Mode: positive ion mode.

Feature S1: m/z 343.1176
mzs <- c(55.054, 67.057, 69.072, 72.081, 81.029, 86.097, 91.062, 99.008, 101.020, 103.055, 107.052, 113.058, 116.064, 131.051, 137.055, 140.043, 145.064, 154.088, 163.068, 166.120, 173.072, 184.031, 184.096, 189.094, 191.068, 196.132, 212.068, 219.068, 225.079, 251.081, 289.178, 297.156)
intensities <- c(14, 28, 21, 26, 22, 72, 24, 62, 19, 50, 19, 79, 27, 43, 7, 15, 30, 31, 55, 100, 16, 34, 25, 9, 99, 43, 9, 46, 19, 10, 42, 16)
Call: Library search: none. Formula: undetermined. Small ions: 103.055 C8H7+, 99.008 C4H3O3+, 86.097 C5H12N+, 72.081 C4H10N+, 55.054 C4H7+. Possible markers: 86.097 (leucine or isoleucine immonium). It comes off at 921 s.

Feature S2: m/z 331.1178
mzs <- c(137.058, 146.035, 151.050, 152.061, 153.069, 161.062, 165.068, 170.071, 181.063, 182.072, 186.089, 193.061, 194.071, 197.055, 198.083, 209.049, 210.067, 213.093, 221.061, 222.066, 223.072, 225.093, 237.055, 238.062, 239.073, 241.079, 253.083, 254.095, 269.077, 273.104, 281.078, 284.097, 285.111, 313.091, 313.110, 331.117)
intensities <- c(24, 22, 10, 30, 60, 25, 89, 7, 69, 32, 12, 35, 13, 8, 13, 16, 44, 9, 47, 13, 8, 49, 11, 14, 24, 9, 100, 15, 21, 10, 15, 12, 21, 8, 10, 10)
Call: Ion formula probably C18H19O6+. This ion alone may not settle the call. It comes off at 921 s.

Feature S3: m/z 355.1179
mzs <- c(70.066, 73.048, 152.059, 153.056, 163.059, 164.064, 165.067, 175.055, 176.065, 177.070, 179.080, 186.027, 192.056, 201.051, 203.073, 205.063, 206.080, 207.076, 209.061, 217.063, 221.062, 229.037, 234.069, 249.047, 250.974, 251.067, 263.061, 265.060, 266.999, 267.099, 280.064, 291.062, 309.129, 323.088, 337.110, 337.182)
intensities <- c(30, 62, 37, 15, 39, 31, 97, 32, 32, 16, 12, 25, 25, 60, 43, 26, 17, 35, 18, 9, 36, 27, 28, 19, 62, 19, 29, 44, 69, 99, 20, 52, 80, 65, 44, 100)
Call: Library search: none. Formula: undetermined. Precursor loses H2O to 337.110, C6H10O4 to 209.061, C6H12O6 to 175.055. Small ions: 70.066 C4H8N+. Possible markers: 70.066 (proline immonium). It comes off at 922 s.

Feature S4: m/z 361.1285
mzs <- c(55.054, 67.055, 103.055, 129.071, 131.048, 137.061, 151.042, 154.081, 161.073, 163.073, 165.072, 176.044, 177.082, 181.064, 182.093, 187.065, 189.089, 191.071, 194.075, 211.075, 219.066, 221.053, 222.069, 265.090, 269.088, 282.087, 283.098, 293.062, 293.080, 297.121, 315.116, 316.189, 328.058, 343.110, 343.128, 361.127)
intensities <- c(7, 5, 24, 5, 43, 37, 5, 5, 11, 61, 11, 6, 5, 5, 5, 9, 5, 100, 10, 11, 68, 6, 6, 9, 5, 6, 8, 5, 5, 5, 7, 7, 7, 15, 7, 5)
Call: C19H21O7+; most likely C19H20O7 as [M+H]+. No structure assigned. A better scan would help confirm this. It comes off at 922 s.
Assigned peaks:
  55.054 C4H7+
  67.055 C5H7+
  103.055 C8H7+
  129.071 C10H9+
  137.061 C8H9O2+
  181.064 C13H9O+
  191.071 C11H11O3+
  211.075 C14H11O2+
  219.066 C12H11O4+
  283.098 C17H15O4+ (C2H6O3 lost)
  293.080 C18H13O4+ (CH8O3 lost)
  361.127 C19H21O7+ precursor

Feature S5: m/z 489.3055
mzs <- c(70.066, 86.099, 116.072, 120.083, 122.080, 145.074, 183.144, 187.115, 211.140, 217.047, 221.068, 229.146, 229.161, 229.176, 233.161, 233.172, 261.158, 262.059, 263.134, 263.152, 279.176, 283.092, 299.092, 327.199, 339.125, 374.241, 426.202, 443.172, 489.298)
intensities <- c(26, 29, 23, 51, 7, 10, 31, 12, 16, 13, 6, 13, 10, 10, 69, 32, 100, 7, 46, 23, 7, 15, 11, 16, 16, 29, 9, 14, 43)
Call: Ion formula probably C26H41N4O5+. It comes off at 925 s.
Assigned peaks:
  70.066 C4H8N+
  116.072 C5H10NO2+
  211.140 C6H19N4O4+
  221.068 C9H9N4O3+
  233.161 C9H21N4O3+
  263.134 C9H19N4O5+
  279.176 C20H23O+
  374.241 C21H32N3O3+

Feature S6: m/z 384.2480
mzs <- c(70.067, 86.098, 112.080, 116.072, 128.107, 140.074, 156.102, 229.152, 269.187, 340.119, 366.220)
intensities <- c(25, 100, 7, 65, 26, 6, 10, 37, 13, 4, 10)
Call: Ion formula probably C19H34N3O5+. A better scan would help confirm this. It comes off at 927 s.
Assigned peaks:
  86.098 C5H12N+
  128.107 C7H14NO+
  156.102 C8H14NO2+
  269.187 C14H25N2O3+

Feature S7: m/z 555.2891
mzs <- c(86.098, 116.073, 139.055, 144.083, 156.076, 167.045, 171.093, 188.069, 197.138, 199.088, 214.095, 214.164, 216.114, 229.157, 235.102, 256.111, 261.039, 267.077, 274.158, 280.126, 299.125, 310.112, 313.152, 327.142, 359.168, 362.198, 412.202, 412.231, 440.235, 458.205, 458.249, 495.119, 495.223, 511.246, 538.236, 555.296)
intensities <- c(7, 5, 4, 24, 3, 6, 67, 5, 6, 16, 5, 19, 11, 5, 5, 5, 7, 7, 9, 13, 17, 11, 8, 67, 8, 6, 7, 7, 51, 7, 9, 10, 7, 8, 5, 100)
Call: C28H39N6O6+; most likely C28H38N6O6 as [M+H]+. No structure assigned. A better scan would help confirm this. It comes off at 927 s.
Assigned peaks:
  139.055 C11H7+
  156.076 C6H10N3O2+
  167.045 C7H7N2O3+
  171.093 C11H11N2+
  199.088 C12H11N2O+
  216.114 C12H14N3O+
  256.111 C19H14N+
  267.077 C15H11N2O3+
  274.158 C20H20N+
  280.126 C8H18N5O6+
  327.142 C12H19N6O5+
  359.168 C13H23N6O6+
  412.202 C26H26N3O2+
  495.223 C26H31N4O6+ (C2H8N2 lost)
  555.296 C28H39N6O6+ precursor

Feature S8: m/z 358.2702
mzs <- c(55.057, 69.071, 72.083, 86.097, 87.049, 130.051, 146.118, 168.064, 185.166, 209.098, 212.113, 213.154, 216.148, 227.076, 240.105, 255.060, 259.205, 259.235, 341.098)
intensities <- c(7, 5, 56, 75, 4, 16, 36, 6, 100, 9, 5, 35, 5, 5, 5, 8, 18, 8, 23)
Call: Ion formula probably C18H36N3O4+. A better scan would help confirm this. It comes off at 928 s.
Assigned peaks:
  69.071 C5H9+
  86.097 C5H12N+
  146.118 C7H16NO2+
  185.166 C10H21N2O+

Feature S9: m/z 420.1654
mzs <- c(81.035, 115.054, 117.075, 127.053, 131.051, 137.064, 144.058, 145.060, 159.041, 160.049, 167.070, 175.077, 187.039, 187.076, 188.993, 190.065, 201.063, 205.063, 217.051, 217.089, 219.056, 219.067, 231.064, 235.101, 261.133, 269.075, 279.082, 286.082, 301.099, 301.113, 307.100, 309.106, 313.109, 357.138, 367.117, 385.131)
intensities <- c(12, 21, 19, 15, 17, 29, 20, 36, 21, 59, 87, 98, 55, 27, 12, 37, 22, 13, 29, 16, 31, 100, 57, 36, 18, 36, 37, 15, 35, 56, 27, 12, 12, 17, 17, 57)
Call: Ion formula probably C21H26NO8+. It comes off at 928 s.
Assigned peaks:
  81.035 C5H5O+
  115.054 C9H7+
  127.053 C10H7+
  167.070 C9H11O3+
  175.077 C11H11O2+
  187.039 C11H7O3+
  187.076 C12H11O2+
  190.065 C14H8N+
  217.051 C12H9O4+
  231.064 C13H11O4+
  261.133 C12H21O6+
  313.109 C18H17O5+
  367.117 C21H19O6+ (2 H2O + NH3 lost)
  385.131 C21H21O7+ (H2O + NH3 lost)

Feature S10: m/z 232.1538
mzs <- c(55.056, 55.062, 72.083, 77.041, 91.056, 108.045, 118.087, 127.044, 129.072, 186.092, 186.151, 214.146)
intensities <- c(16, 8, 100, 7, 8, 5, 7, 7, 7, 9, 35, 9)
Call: The ion is C11H22NO4+. A better scan would help confirm this. Much of the strong signal is not assigned to this ion. It comes off at 931 s.

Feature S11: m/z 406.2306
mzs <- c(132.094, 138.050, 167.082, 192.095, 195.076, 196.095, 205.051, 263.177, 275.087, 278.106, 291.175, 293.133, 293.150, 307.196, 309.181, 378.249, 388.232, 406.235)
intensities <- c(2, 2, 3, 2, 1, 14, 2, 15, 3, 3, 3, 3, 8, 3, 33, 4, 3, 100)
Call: Ion formula probably C19H33N3NaO5+. This ion alone may not settle the call. It comes off at 932 s.
Assigned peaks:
  167.082 C8H11N2O2+
  195.076 C9H11N2O3+
  196.095 C8H15NNaO3+
  205.051 C11H9O4+
  406.235 C19H33N3NaO5+ precursor

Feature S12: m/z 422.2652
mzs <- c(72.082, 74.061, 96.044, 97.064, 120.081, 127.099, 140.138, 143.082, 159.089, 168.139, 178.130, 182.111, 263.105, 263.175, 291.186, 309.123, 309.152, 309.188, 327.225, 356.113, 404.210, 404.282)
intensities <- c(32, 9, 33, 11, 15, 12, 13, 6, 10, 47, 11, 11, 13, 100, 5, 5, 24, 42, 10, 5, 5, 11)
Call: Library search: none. Formula: undetermined. Small ions: 120.081 C8H10N+, 74.061 C3H8NO+. It comes off at 935 s.

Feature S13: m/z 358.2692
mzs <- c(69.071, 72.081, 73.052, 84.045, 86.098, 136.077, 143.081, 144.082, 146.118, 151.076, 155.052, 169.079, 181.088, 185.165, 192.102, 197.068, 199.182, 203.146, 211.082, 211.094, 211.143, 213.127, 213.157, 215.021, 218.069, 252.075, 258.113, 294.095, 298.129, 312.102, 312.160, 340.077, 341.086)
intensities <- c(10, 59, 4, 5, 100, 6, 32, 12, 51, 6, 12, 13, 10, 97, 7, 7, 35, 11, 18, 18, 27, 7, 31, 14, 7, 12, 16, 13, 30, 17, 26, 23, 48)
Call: Ion formula probably C18H36N3O4+. It comes off at 937 s.
Assigned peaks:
  69.071 C5H9+
  72.081 C4H10N+
  84.045 C4H6NO+
  86.098 C5H12N+
  136.077 C8H10NO+
  143.081 C6H11N2O2+
  146.118 C7H16NO2+
  151.076 C9H11O2+
  185.165 C10H21N2O+
  192.102 C11H14NO2+
  199.182 C11H23N2O+
  211.143 C11H19N2O2+

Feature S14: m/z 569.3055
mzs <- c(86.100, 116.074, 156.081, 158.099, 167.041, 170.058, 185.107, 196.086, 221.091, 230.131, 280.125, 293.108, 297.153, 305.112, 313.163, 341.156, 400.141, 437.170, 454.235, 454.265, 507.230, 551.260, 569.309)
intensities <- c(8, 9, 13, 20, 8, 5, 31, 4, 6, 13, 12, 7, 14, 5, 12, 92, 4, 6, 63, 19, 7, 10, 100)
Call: C29H41N6O6+; most likely C29H40N6O6 as [M+H]+. No structure assigned. A better scan would help confirm this. It comes off at 937 s.
Assigned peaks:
  156.081 C11H10N+
  185.107 C12H13N2+
  196.086 C12H10N3+
  280.125 C8H18N5O6+
  293.108 C21H13N2+
  297.153 C8H21N6O6+
  341.156 C13H21N6O5+
  437.170 C24H25N2O6+
  454.235 C25H32N3O5+
  454.265 C21H36N5O6+
  569.309 C29H41N6O6+ precursor

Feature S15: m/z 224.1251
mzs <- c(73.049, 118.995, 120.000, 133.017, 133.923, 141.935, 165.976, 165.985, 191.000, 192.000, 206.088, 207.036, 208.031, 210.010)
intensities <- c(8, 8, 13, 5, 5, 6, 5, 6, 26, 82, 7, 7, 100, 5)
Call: Ion formula probably C10H19NNaO3+. This ion alone may not settle the call. Much of the strong signal is not assigned to this ion. It comes off at 939 s.

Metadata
Source given for the study: vinegar
MS platform: Agilent 5977B,  TripleTOF5600
Material: commercial vinegar
Project: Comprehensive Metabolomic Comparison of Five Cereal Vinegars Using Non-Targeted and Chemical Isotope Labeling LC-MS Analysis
